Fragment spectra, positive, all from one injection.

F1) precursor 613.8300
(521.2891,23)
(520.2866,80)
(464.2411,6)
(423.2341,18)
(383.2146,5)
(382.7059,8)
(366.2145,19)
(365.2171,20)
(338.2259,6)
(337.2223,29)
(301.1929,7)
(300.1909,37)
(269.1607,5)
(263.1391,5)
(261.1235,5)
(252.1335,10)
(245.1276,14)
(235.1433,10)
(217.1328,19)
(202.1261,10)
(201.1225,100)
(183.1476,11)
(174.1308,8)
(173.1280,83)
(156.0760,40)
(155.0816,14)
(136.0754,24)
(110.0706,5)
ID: By mass alone: 173.1280 C8H17N2O2+, 156.0760 C6H10N3O2+, 155.0816 C7H11N2O2+, 136.0754 C8H10NO+. Retention time: 259 s.

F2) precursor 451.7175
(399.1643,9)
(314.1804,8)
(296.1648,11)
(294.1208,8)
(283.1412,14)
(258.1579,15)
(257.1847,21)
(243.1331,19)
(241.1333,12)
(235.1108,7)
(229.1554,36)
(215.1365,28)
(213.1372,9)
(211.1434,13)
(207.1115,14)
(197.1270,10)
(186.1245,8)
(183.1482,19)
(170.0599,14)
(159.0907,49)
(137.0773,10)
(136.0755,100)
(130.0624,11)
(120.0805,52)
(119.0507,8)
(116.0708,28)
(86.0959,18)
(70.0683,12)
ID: By mass alone: 136.0755 C8H10NO+, 116.0708 C5H10NO2+, 86.0959 C5H12N+. Retention time: 262 s.

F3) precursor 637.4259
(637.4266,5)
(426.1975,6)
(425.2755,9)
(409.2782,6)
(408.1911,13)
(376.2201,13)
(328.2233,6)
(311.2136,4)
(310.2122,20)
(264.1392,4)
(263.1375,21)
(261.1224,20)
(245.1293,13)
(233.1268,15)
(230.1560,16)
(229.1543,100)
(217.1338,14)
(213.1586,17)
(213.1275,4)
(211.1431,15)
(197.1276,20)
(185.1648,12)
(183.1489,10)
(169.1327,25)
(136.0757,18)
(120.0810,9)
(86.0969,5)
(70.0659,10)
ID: Likely formula C32H56N6O7 ([M+H]+, ion C32H57N6O7+). Retention time: 266 s.
Peak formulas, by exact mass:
637.4266 precursor
426.1975 C18H28N5O7+
425.2755 C21H37N4O5+
328.2233 C16H30N3O4+
310.2122 C16H28N3O3+
263.1375 C12H17N5O2+•
261.1224 C14H17N2O3+
233.1268 C11H15N5O+•
229.1543 C11H21N2O3+
217.1338 C13H17N2O+
213.1586 C11H21N2O2+
211.1431 C11H19N2O2+
197.1276 C10H17N2O2+
185.1648 C10H21N2O+
183.1489 C10H19N2O+
169.1327 C9H17N2O+
136.0757 C8H10NO+
86.0969 C5H12N+
70.0659 C4H8N+

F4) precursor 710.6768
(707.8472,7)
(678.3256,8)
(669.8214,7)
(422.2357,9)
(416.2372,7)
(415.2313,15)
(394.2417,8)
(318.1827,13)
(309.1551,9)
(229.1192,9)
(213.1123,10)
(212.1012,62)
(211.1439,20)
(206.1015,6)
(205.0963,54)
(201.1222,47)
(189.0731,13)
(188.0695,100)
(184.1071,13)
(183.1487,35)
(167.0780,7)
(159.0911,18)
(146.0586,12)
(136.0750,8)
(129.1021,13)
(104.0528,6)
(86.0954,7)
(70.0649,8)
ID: By mass alone: 159.0911 C10H11N2+, 129.1021 C6H13N2O+, 70.0649 C4H8N+. Retention time: 270 s.

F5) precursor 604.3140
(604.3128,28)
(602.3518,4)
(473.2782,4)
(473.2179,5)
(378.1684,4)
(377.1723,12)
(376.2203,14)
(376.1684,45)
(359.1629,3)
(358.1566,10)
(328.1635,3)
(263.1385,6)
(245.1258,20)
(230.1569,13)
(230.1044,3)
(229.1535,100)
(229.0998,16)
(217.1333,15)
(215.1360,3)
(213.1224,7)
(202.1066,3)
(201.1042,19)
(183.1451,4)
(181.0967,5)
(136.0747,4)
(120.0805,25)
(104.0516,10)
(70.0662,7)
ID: Likely formula C30H45N5O6S ([M+H]+, ion C30H46N5O6S+). Retention time: 274 s.
Peak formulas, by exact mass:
604.3128 precursor
376.2203 C26H32S+•
376.1684 C19H26N3O3S+
358.1566 C19H24N3O2S+
263.1385 C14H19N2O3+
229.1535 C11H21N2O3+
229.0998 C10H17N2O2S+
217.1333 C13H17N2O+
213.1224 C10H17N2O3+
181.0967 C9H13N2O2+
136.0747 C8H10NO+

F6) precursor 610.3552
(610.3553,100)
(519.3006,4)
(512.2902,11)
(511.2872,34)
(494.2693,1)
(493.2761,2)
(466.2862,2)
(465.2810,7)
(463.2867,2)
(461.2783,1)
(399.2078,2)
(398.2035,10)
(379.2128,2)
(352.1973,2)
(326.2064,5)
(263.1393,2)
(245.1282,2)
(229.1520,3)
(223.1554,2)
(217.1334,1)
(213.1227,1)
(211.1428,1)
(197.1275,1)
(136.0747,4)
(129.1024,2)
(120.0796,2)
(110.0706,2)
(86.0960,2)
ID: [M+Na]+ of C31H49N5O6; a weak lead is CCC(C)C(NC(=O)C1CCCN1C(=O)C(N)Cc1ccccc1)C(=O)NC(CC(C)C)C(=O)NC(C(=O)O)C(C)C or something close to it. Class: Polypeptides. Another ion of the same compound would help confirm this. Retention time: 275 s.
Peak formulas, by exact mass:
610.3553 precursor
519.3006 C24H42N5NaO6+•
511.2872 C26H40N4NaO5+ loss of C5H9NO
493.2761 C26H38N4NaO4+
463.2867 C22H40N4NaO5+
379.2128 C22H27N4O2+
352.1973 C16H26N5O4+
326.2064 C16H28N3O4+
245.1282 C14H17N2O2+
229.1520 C9H22N2NaO3+
223.1554 C11H19N4O+
136.0747 C8H10NO+
129.1024 C6H13N2O+
110.0706 C5H8N3+
86.0960 C5H12N+

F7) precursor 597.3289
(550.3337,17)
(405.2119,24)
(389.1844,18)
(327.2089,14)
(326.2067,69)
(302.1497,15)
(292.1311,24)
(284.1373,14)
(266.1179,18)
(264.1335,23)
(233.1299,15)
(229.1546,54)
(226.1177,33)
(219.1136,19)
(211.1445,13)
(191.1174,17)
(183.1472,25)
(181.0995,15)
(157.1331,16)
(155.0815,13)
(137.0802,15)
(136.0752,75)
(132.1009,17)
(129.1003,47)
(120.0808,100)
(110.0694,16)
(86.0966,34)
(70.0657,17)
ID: By mass alone: 157.1331 C8H17N2O+, 155.0815 C7H11N2O2+, 136.0752 C8H10NO+, 86.0966 C5H12N+. Retention time: 276 s.

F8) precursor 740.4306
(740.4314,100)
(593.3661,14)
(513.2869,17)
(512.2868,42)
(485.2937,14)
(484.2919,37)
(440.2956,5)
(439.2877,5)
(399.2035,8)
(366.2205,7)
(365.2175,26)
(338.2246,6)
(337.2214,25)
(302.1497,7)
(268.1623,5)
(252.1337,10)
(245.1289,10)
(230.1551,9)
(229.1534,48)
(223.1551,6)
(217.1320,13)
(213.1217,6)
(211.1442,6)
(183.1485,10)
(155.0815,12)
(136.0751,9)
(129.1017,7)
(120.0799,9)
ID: By mass alone: 155.0815 C7H11N2O2+, 136.0751 C8H10NO+, 129.1017 C6H13N2O+. Retention time: 277 s.

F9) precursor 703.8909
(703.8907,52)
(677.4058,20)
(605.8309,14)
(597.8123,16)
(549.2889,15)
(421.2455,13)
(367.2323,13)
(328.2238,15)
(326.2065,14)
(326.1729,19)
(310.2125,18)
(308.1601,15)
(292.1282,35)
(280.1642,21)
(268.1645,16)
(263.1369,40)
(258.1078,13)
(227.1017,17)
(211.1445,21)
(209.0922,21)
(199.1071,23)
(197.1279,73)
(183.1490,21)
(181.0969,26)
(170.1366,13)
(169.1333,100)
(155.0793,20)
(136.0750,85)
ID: By mass alone: 169.1333 C9H17N2O+. Retention time: 279 s.

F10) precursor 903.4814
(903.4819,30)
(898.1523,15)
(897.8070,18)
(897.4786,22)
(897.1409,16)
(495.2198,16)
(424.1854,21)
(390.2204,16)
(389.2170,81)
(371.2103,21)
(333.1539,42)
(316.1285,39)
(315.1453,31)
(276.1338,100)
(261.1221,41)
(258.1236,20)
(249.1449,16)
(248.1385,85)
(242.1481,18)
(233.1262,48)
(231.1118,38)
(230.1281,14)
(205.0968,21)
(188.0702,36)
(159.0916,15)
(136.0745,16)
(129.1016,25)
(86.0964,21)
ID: By mass alone: 159.0916 C10H11N2+, 86.0964 C5H12N+. Retention time: 280 s.

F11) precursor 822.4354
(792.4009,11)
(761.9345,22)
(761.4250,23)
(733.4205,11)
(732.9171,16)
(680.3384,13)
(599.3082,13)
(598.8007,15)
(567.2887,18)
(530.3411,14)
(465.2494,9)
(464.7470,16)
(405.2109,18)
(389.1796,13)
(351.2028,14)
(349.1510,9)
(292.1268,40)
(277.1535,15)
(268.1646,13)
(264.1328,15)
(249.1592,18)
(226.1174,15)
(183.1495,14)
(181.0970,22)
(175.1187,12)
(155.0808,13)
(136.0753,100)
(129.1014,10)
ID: By mass alone: 136.0753 C8H10NO+. Retention time: 284 s.

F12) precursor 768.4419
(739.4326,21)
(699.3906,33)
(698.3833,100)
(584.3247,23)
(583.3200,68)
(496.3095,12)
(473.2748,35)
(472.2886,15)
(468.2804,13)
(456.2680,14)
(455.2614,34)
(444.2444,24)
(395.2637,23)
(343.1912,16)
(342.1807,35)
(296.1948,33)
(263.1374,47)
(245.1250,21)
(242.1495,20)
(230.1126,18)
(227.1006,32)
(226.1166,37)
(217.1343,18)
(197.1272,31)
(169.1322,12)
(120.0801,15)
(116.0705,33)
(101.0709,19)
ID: By mass alone: 116.0705 C5H10NO2+, 101.0709 C4H9N2O+. Retention time: 287 s.

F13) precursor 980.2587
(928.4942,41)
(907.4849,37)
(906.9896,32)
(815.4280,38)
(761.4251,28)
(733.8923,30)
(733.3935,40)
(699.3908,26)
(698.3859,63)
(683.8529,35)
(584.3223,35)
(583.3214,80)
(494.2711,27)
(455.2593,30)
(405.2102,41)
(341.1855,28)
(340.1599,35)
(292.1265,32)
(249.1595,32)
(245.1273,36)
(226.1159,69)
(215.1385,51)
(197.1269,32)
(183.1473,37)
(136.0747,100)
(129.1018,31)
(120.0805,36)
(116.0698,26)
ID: By mass alone: 129.1018 C6H13N2O+. Retention time: 298 s.

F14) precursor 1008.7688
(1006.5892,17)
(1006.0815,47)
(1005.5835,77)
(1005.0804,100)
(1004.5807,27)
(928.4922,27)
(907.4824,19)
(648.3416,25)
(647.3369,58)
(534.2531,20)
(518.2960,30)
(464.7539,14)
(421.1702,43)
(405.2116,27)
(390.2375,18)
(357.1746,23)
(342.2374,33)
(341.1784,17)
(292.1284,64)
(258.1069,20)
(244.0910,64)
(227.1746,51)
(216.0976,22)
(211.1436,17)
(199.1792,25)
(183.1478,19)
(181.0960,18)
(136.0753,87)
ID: By mass alone: 136.0753 C8H10NO+. Retention time: 299 s.

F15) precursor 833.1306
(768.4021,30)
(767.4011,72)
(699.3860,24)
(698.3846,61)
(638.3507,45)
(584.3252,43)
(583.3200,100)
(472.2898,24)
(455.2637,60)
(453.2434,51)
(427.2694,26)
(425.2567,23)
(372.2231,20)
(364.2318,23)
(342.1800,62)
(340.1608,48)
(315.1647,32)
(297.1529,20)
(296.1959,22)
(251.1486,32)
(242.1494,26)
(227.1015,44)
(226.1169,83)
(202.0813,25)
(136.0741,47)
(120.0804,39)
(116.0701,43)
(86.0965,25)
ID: By mass alone: 116.0701 C5H10NO2+, 86.0965 C5H12N+. Retention time: 299 s.

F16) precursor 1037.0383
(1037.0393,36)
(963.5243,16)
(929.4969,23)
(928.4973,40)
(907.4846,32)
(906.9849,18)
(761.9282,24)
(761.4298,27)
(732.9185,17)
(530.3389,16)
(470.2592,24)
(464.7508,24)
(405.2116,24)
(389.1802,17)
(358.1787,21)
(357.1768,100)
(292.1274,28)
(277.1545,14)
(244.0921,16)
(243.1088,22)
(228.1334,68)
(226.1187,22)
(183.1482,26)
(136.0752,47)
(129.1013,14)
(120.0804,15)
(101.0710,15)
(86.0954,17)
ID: By mass alone: 136.0752 C8H10NO+, 101.0710 C4H9N2O+. Retention time: 300 s.

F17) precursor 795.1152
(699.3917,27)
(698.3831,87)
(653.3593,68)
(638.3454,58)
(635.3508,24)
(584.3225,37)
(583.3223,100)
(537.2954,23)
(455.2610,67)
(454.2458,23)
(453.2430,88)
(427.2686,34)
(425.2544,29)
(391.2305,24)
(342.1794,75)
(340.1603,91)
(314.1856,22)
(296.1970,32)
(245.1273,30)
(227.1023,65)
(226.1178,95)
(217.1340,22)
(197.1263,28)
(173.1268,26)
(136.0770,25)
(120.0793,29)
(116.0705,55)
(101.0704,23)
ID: By mass alone: 116.0705 C5H10NO2+, 101.0704 C4H9N2O+. Retention time: 302 s.

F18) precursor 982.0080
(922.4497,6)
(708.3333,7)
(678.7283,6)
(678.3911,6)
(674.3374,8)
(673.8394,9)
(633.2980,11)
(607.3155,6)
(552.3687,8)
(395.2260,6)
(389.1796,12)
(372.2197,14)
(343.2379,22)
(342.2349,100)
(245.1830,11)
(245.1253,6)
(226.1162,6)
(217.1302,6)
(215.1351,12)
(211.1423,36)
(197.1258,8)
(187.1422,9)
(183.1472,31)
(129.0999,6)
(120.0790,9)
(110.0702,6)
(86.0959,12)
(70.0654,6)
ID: By mass alone: 86.0959 C5H12N+, 70.0654 C4H8N+. Retention time: 308 s.

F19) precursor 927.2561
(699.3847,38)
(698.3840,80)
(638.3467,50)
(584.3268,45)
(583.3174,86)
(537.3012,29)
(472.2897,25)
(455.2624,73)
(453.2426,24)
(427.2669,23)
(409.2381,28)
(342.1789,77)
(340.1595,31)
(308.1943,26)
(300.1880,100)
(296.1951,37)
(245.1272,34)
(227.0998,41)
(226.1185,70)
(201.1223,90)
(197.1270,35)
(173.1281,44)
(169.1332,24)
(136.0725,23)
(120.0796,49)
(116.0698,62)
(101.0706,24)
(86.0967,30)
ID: By mass alone: 173.1281 C8H17N2O2+, 169.1332 C9H17N2O+, 101.0706 C4H9N2O+, 86.0967 C5H12N+. Retention time: 310 s.

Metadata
Source given for the study: food metagenome
Acquired on: maXis
Run details: setting: solid material, frozen; material: Cheese_cow_semi_hard_or_soft; extract: ethanol-water (19:1); method: C18 reverse phase UHPLC, ESI positive, Bruker maXis impact HD
Project: GFOP - Food - Beverage - Data set 1
Accession: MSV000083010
